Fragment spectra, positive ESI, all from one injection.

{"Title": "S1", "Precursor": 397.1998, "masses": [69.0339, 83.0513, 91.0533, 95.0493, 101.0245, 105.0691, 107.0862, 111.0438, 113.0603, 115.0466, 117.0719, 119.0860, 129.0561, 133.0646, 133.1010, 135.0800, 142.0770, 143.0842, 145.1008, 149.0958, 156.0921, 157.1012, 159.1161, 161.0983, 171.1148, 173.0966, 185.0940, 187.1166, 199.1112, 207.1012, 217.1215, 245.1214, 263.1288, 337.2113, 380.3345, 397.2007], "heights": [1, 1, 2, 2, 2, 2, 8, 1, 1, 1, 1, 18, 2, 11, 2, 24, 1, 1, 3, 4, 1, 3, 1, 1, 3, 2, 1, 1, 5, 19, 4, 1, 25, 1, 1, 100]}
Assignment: Ion formula probably C24H29O5+. (p = 0.58). tR 68 s.
Chance of each structure for C24H30O6 [M+H-H2O]+: Dimethyldibenzylidene sorbitol, Cc1ccc(C2OC3COC(c4ccc(C)c(C)c4)OC3C(C(O)CO)O2)cc1C: 0.10; Cc1cc(C)cc(C2OC3COC(c4cc(C)cc(C)c4)OC3C(C(O)CO)O2)c1: 0.03; something else: 0.87
Annotated peaks: 95.0493 = C6H7O+; 101.0245 = C4H5O3+; 105.0691 = C8H9+; 107.0862 = C8H11+; 111.0438 = C6H7O2+; 113.0603 = C6H9O2+; 119.0860 = C9H11+; 133.0646 = C9H9O+; 133.1010 = C10H13+; 135.0800 = C9H11O+; 145.1008 = C11H13+; 149.0958 = C10H13O+; 157.1012 = C12H13+; 159.1161 = C12H15+; 173.0966 = C12H13O+; 199.1112 = C14H15O+; 207.1012 = C12H15O3+; 217.1215 = C14H17O2+; 263.1288 = C15H19O4+; 397.2007 = C24H29O5+ precursor

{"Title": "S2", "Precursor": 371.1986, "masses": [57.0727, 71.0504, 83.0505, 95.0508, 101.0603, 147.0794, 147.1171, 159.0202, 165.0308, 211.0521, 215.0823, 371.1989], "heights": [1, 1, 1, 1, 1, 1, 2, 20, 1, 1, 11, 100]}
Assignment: Likely metal adduct ion. (p = 0.51). tR 75 s.

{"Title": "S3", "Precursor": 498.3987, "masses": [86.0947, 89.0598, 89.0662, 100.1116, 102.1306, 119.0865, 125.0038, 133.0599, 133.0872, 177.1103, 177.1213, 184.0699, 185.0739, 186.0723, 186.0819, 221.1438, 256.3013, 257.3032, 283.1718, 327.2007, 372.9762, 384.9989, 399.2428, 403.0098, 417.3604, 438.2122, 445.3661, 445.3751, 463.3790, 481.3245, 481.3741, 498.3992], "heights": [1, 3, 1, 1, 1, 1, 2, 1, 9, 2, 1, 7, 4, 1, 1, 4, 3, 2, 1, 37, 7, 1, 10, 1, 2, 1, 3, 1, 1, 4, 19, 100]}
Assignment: Ion formula probably C25H56NO8+. Class: Organooxygen compounds. This scan alone may not settle the call. (p = 0.73). tR 78 s.
Chance of each structure for C25H52O8 [M+NH4]+: CCCCCCCCCC(C)OCCOCCOCCOCCOCCOCCOCCO (in silico): 0.08; CCCCCCCCCCCOCCOCCOCCOCCOCCOCCOCCO: 0.07; something else: 0.85
Annotated peaks: 89.0598 = C4H9O2+; 256.3013 = C17H38N+; 327.2007 = C14H31O8+; 417.3604 = C24H49O5+; 481.3741 = C25H53O8+; 498.3992 = C25H56NO8+ precursor

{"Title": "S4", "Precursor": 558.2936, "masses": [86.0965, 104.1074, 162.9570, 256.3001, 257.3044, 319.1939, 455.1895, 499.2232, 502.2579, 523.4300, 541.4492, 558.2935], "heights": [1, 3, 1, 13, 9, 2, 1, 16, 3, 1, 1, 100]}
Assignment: Tentatively the lipid LPC 18:2 (C26H50NO7P, [M+K]+). This ion alone may not settle the call. (p = 0.51). tR 78 s.
Annotated peaks: 86.0965 = C5H12N+; 104.1074 = C5H14NO+; 256.3001 = C17H38N+; 499.2232 = C23H41KO7P+; 558.2935 = C26H50KNO7P+ precursor

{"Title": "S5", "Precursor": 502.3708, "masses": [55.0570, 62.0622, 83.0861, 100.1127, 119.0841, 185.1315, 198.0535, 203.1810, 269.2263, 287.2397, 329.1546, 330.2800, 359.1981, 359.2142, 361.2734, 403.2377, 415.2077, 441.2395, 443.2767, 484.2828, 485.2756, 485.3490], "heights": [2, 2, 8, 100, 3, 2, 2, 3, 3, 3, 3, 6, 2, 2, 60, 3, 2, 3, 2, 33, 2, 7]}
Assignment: Ion formula probably C27H52NO7+. This scan alone may not settle the call. (p = 0.79). tR 81 s.
Annotated peaks: 83.0861 = C6H11+; 485.3490 = C27H49O7+

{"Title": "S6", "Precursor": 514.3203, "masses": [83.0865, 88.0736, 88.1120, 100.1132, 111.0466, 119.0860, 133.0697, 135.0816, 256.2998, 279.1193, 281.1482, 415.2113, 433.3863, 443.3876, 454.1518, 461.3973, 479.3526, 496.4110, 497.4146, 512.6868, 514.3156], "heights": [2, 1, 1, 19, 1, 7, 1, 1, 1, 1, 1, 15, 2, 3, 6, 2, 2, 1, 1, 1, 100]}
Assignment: Small ions: 135.0816 C9H11O+, 119.0860 C9H11+, 83.0865 C6H11+. tR 81 s.

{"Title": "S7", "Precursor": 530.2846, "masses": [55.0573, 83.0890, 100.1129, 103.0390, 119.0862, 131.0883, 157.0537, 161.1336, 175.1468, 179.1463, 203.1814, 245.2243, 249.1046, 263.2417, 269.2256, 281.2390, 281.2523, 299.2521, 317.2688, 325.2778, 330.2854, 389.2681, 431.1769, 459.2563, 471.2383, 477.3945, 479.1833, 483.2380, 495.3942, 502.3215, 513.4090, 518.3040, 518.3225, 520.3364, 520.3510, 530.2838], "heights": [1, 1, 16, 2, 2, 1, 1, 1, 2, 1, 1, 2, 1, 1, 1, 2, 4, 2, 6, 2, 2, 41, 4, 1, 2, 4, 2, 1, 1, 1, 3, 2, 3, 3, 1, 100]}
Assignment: Precursor loses C2H8NO4P to 389.2681. Small ions: 100.1129 C6H14N+. tR 81 s.

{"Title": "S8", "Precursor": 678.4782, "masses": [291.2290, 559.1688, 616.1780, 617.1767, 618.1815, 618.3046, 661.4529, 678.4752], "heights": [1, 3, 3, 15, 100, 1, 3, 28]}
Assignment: Ion formula probably C35H68NO11+. Much of the strong signal is not assigned to this ion. tR 84 s.

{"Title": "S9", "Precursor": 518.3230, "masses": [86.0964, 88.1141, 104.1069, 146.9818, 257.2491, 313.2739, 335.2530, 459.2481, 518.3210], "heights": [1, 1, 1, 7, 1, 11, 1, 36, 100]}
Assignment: Tentatively the lipid LPC 16:0 (C24H50NO7P, [M+Na]+). (p = 0.63). tR 86 s.
Annotated peaks: 146.9818 = C2H5NaO4P+; 313.2739 = C19H37O3+; 459.2481 = C21H41NaO7P+; 518.3210 = C24H50NNaO7P+ precursor

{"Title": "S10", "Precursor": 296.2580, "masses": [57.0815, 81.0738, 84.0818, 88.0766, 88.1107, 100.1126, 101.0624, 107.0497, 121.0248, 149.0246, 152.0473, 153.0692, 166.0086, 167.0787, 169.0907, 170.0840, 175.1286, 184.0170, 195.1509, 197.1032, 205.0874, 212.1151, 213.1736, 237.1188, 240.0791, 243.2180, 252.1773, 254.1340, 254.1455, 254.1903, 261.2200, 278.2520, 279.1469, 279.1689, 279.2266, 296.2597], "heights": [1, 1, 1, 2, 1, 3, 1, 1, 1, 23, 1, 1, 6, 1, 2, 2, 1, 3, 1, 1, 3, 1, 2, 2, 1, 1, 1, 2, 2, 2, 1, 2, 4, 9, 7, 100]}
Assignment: Ion formula probably C18H34NO2+. tR 88 s.

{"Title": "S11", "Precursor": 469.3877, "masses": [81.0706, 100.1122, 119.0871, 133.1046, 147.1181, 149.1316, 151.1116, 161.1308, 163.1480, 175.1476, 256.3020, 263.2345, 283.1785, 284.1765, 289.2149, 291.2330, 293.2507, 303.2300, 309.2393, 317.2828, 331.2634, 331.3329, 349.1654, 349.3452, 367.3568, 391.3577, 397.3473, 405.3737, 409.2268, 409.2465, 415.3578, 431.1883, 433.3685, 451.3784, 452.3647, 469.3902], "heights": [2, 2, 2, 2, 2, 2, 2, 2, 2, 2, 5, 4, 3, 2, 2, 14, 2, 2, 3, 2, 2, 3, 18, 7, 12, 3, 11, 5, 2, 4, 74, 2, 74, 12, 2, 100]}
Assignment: Likely formula C28H52O5 ([M+H]+, ion C28H53O5+). (p = 0.86). tR 88 s.
Annotated peaks: 349.3452 = C24H45O+; 367.3568 = C24H47O2+; 397.3473 = C28H45O+; 405.3737 = C27H49O2+; 415.3578 = C28H47O2+; 433.3685 = C28H49O3+; 451.3784 = C28H51O4+; 469.3902 = C28H53O5+ precursor

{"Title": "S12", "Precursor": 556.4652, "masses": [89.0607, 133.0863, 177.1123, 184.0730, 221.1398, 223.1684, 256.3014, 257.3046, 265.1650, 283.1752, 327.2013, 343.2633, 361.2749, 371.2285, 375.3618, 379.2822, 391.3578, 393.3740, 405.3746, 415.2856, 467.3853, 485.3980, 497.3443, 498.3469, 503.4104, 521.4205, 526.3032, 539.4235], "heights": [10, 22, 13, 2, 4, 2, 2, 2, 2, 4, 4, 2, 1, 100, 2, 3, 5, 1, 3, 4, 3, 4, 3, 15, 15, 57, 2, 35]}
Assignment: Small ions: 133.0863 C6H13O3+, 89.0607 C4H9O2+. Possible markers: 133.0863 (polyethylene glycol unit). tR 89 s.

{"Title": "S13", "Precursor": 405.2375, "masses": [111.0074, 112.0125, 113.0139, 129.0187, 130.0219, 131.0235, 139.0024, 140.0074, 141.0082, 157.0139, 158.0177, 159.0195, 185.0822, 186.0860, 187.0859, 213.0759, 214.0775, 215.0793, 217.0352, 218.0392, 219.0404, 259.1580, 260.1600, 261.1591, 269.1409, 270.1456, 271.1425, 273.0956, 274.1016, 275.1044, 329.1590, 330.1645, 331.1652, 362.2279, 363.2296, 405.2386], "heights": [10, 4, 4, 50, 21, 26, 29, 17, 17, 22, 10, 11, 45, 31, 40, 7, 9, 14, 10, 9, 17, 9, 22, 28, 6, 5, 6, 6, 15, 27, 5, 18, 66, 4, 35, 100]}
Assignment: Small ions: 157.0139 C6H5O5+, 111.0074 C5H3O3+. Ranked ion formulas (unconfirmed): C22H33N2O5+ (score 0.27, explains 69%). tR 90 s.

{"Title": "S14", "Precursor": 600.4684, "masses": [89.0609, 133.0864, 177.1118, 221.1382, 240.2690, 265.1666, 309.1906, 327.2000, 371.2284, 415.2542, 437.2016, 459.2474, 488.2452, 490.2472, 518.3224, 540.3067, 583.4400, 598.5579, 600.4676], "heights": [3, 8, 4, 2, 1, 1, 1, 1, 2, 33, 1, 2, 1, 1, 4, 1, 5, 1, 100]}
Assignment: Tentatively Polidocanol, CCCCCCCCCCCCOCCOCCOCCOCCOCCOCCOCCOCCOCCO or a related isomer (C30H62O10, [M+NH4]+). (p = 0.66). tR 91 s.
Chance of each structure for C30H62O10 [M+NH4]+: Polidocanol, CCCCCCCCCCCCOCCOCCOCCOCCOCCOCCOCCOCCOCCO: 0.66; CCCCCCCCCCC(C)OCCOCCOCCOCCOCCOCCOCCOCCOCCO (in silico): 0.03; something else: 0.31
Annotated peaks: 133.0864 = C6H13O3+; 177.1118 = C8H17O4+; 221.1382 = C10H21O5+; 371.2284 = C16H35O9+; 415.2542 = C18H39O10+; 583.4400 = C30H63O10+; 600.4676 = C30H66NO10+ precursor

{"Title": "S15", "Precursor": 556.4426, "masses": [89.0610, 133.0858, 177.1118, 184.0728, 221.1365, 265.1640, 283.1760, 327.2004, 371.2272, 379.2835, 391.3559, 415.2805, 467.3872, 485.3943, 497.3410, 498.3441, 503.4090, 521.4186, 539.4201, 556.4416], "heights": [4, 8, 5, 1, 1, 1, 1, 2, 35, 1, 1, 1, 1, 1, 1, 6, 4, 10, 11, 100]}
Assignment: Tentatively Octaethylene glycol monododecyl ether, CCCCCCCCCCCCOCCOCCOCCOCCOCCOCCOCCOCCO or a related isomer (C28H58O9, [M+NH4]+). (p = 0.60). tR 99 s.
Chance of each structure for C28H58O9 [M+NH4]+: Octaethylene glycol monododecyl ether, CCCCCCCCCCCCOCCOCCOCCOCCOCCOCCOCCOCCO: 0.60; CCCCCCCCCCC(C)OCCOCCOCCOCCOCCOCCOCCOCCO (in silico): 0.03; something else: 0.37
Annotated peaks: 133.0858 = C6H13O3+; 177.1118 = C8H17O4+; 327.2004 = C14H31O8+; 371.2272 = C16H35O9+; 556.4416 = C28H62NO9+ precursor

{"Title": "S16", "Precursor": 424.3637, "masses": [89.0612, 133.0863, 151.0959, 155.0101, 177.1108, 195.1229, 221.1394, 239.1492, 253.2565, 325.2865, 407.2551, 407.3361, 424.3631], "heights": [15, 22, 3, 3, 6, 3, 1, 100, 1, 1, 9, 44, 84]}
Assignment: [M+NH4]+ of C22H46O6; probably Laureth-5, CCCCCCCCCCCCOCCOCCOCCOCCOCCO or a near isomer. (p = 0.78). tR 100 s.
Chance of each structure for C22H46O6 [M+NH4]+: Laureth-5, CCCCCCCCCCCCOCCOCCOCCOCCOCCO: 0.78; CCCCCCCCCCC(C)OCCOCCOCCOCCOCCO: 0.04; something else: 0.18
Annotated peaks: 239.1492 = C10H23O6+; 407.3361 = C22H47O6+; 424.3631 = C22H50NO6+ precursor

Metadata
Organism or sample type: Homo sapiens
Study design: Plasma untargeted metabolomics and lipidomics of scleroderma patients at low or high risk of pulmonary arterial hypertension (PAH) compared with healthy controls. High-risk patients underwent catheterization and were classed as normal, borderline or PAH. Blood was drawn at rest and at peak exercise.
Sample: clinical group: scleroderma, high risk, normal pulmonary pressures; material: plasma; treatment: peak exercise; method: reversed-phase LC-MS, positive mode, QTOF
Dataset: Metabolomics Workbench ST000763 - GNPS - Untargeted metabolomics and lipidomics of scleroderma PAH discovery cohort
